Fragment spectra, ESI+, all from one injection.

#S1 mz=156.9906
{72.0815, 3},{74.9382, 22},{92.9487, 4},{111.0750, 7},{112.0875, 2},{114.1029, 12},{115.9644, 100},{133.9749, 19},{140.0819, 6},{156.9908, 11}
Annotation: Likely inorganic or metal-containing ion. RT = 16.3 min

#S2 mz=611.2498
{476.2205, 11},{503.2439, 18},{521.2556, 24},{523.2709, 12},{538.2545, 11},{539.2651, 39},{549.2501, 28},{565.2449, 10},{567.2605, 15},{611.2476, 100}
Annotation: Losses from the precursor: CO2 to 567.2605, CH2O2 to 565.2449. RT = 16.3 min

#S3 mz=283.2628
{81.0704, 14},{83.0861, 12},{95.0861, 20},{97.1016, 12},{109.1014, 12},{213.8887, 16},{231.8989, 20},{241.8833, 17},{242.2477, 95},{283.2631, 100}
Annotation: The ion is C18H35O2+. RT = 16.3 min

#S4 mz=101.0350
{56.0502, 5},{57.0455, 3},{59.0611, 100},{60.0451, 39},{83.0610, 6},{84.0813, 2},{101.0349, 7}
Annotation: Unassigned. RT = 16.4 min

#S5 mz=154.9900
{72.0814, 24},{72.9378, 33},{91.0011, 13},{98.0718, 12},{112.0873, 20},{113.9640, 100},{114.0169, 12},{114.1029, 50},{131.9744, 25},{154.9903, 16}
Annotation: Likely iron adduct ion: FeC4H7N2O+. This scan alone may not settle the call. RT = 16.4 min

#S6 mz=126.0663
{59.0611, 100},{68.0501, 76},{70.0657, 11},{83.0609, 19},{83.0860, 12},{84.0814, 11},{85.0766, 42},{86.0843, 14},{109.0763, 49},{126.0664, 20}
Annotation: Likely formula C5H7N3O ([M+H]+, ion C5H8N3O+). RT = 16.4 min.
Annotated peaks: 59.0611: C2H7N2+ (loss of C3HNO); 68.0501: C4H6N+ (loss of CH2N2O); 70.0657: C4H8N+ (loss of CN2O); 83.0609: C4H7N2+ (loss of HNCO); 126.0664: precursor

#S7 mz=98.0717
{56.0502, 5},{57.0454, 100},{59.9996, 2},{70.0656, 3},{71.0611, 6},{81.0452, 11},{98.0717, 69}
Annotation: Losses from the precursor: NH3 to 81.0452. By mass alone: 81.0452 C4H5N2+, 71.0611 C3H7N2+, 57.0454 C2H5N2+. RT = 16.4 min

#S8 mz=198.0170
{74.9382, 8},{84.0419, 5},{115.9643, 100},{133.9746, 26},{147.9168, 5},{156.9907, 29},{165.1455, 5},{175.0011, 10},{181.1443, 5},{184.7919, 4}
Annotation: Likely inorganic or metal-containing ion. RT = 16.4 min

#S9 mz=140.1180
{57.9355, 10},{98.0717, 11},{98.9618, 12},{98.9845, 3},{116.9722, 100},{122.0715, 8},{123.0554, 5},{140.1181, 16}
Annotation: Tentative composition C7H14N3+. Much of the strong signal is not assigned to this ion. RT = 16.4 min

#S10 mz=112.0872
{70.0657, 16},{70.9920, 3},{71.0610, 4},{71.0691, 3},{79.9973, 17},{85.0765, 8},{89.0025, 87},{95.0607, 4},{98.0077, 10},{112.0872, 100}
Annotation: Likely formula C5H9N3 ([M+H]+, ion C5H10N3+). RT = 16.4 min

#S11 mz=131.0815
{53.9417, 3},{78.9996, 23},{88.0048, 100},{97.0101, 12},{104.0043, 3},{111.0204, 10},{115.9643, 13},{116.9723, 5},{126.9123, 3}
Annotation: Tentative composition C5H11N2O2+. This ion alone may not settle the call. Much of the strong signal is not assigned to this ion. RT = 16.4 min

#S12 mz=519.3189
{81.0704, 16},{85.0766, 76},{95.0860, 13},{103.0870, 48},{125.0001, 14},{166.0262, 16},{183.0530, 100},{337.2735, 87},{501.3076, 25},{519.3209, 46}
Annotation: Formula candidates: C25H48N2O7P+ (83% of fragment height); C30H44N2NaO4+ (83% of fragment height). If right, neutral C25H47N2O7P, [M+H]+. If C25H48N2O7P+: fragments: 337.2735 C21H37O3+, 183.0530 C4H12N2O4P+, 166.0262 C4H9NO4P+, 125.0001 C2H6O4P+, 103.0870 C4H11N2O+, 95.0860 C7H11+, 85.0766 C4H9N2+, 81.0704 C6H9+. RT = 16.4 min

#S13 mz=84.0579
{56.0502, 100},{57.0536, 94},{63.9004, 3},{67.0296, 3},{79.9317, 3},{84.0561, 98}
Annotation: Likely formula C3H5N3 ([M+H]+, ion C3H6N3+). RT = 16.4 min

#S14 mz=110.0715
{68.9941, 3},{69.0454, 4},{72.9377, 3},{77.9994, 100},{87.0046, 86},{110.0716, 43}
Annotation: The ion is C5H8N3+. This scan alone may not settle the call. Much of the strong signal is not assigned to this ion. RT = 16.4 min

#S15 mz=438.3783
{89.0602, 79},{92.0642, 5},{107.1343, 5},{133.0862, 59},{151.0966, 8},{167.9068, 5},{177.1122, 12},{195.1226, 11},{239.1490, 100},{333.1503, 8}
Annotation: Likely formula C23H48O6 ([M+NH4]+, ion C23H52NO6+). Class: Organooxygen compounds. RT = 16.4 min.
Annotated peaks: 151.0966: C6H15O4+; 195.1226: C8H19O5+; 239.1490: C10H23O6+
Chance of each structure for C23H48O6 [M+NH4]+: 20% 2-[2-[2-[2-(2-tridecoxyethoxy)ethoxy]ethoxy]ethoxy]ethanol, CCCCCCCCCCCCCOCCOCCOCCOCCOCCO; 11% CCCCCCCCCCCC(C)OCCOCCOCCOCCOCCO (in silico); 69% something else

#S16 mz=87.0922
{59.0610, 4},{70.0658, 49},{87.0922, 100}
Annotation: Losses from the precursor: NH3 to 70.0658. By mass alone: 70.0658 C4H8N+, 59.0610 C2H7N2+. RT = 16.5 min

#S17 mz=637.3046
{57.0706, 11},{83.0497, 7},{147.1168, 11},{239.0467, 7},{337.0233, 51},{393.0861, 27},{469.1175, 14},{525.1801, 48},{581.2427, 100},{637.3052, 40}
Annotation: [M+H]+ of C33H50O8P2; best candidate, uncertain: CC(C)(C)c1ccc(OP2(=O)OCC3(CO2)COP(=O)(Oc2ccc(C(C)(C)C)cc2C(C)(C)C)OC3)c(C(C)(C)C)c1. Class: Organic phosphoric acids and derivatives. RT = 16.5 min.
Annotated peaks: 57.0706: C4H9+; 83.0497: C5H7O+; 147.1168: C11H15+; 239.0467: C11H12O4P+; 337.0233: C11H15O8P2+; 393.0861: C15H23O8P2+; 469.1175: C21H27O8P2+; 525.1801: C25H35O8P2+; 581.2427: C29H43O8P2+ (loss of C4H8); 637.3052: precursor
Chance of each structure for C33H50O8P2 [M+H]+: 65% CC(C)(C)c1ccc(OP2(=O)OCC3(CO2)COP(=O)(Oc2ccc(C(C)(C)C)cc2C(C)(C)C)OC3)c(C(C)(C)C)c1; 35% something else

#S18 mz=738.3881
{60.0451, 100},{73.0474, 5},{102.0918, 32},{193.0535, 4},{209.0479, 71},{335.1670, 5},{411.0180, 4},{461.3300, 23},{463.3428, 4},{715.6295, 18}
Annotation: By mass alone: 102.0918 C5H12NO+, 60.0451 C2H6NO+. RT = 16.5 min

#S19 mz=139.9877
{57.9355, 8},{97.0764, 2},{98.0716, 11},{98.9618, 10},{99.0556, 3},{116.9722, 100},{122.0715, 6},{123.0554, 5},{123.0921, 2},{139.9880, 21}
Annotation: Likely inorganic or metal-containing ion. RT = 16.5 min

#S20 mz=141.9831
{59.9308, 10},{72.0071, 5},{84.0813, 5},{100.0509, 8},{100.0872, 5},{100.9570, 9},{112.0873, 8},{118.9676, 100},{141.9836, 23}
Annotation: Unknown. RT = 16.5 min

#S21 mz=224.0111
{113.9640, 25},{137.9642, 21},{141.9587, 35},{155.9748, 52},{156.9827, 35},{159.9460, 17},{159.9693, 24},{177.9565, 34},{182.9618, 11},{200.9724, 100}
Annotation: Likely inorganic or metal-containing ion. RT = 16.5 min

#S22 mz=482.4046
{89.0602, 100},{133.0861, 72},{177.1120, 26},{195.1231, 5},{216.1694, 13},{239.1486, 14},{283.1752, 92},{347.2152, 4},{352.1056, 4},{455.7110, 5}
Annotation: Likely formula C25H52O7 ([M+NH4]+, ion C25H56NO7+). Class: Organooxygen compounds. RT = 16.5 min.
Annotated peaks: 195.1231: C8H19O5+; 239.1486: C10H23O6+; 283.1752: C12H27O7+
Chance of each structure for C25H52O7 [M+NH4]+: 27% CCCCCCCCCCCCCOCCOCCOCCOCCOCCOCCO; 8% CCCCCCCCCCCC(C)OCCOCCOCCOCCOCCOCCO (in silico); 65% something else

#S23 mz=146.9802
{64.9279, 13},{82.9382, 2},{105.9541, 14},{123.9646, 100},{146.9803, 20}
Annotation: Likely magnesium adduct ion: MgC2H4N2O2Cl+. RT = 16.5 min

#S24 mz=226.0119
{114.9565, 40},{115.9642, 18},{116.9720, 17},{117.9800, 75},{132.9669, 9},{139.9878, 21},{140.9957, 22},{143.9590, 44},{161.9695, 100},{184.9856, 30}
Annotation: Likely inorganic or metal-containing ion. RT = 16.5 min

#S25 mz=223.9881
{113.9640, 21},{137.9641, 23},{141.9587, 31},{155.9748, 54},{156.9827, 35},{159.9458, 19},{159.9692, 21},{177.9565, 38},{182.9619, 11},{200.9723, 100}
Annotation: Likely inorganic or metal-containing ion. RT = 16.5 min

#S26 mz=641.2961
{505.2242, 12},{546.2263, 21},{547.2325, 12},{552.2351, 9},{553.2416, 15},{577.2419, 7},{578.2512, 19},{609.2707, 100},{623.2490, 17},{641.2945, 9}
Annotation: Tentative composition C36H41N4O7+. Class: Tetrapyrroles and derivatives. RT = 16.5 min.
Annotated peaks: 546.2263: C30H32N3O7+ (loss of C6H9N); 547.2325: C30H33N3O7+•; 609.2707: C35H37N4O6+ (loss of CH4O); 641.2945: precursor

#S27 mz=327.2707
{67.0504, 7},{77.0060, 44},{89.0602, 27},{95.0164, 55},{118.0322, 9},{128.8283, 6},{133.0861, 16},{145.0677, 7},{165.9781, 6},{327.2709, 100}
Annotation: By mass alone: 89.0602 C4H9O2+. RT = 16.5 min

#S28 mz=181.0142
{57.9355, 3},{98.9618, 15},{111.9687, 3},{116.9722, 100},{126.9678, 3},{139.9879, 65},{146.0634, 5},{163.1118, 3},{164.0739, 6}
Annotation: Likely inorganic or metal-containing ion. RT = 16.6 min

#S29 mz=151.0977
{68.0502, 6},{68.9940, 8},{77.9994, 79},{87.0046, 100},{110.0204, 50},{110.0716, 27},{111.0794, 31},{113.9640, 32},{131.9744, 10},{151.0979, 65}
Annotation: Tentative composition C7H11N4+. This scan alone may not settle the call. Much of the strong signal is not assigned to this ion. RT = 16.6 min

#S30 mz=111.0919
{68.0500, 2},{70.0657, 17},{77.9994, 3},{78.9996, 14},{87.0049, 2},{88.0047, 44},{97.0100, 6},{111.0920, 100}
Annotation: The ion is C6H11N2+. This scan alone may not settle the call. RT = 16.6 min

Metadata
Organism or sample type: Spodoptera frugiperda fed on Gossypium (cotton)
Instrument: Q Exactive
Preparation in this study: C18 reversed-phase UPLC on a Thermo Q Exactive, positive polarity, data-dependent MS/MS.
Method: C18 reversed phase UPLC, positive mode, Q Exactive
Material: larval faeces
Project: Massive Cotton pos gutcontent faeces
